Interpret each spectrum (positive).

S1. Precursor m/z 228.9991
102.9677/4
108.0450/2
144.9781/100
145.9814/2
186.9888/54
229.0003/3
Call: Likely inorganic or metal-containing ion. Estimated probability 0.80. Eluted at 36.9 min.

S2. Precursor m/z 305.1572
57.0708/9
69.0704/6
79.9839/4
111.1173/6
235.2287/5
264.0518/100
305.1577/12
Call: Low-mass fragments fit 111.1173 C8H15+, 69.0704 C5H9+, 57.0708 C4H9+. Eluted at 37.0 min.

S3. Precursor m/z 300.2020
54.8920/13
57.0707/56 C4H9+
68.0275/11
69.0707/28 C5H9+
71.0863/48 C5H11+
81.0708/51 C6H9+
83.0862/49 C6H11+
85.0653/12 C5H9O+
89.0604/100 C4H9O2+
95.0862/81 C7H11+
97.1019/47 C7H13+
103.0758/12 C5H11O2+ loss of C7H19NO5
109.1013/50 C8H13+ loss of C4H17NO7
116.0533/13
121.1020/18 C9H13+ loss of C3H17NO7
123.1172/14 C9H15+ loss of C3H15NO7
133.0864/23 C6H13O3+ loss of C6H17NO4
148.0763/20
165.9779/96
178.0867/52
250.1560/11
Call: Best ion formula, uncertain: C12H30NO7+. This spectrum alone may not be enough to confirm it. Estimated probability 0.83. Eluted at 37.0 min.
Structure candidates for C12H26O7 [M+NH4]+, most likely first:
Hexaethylene glycol, OCCOCCOCCOCCOCCOCCO: 53%
none of these: 47%

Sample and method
Source given for the study: environmental samples
Sample metadata: method: hydroxyl derivatization
Title: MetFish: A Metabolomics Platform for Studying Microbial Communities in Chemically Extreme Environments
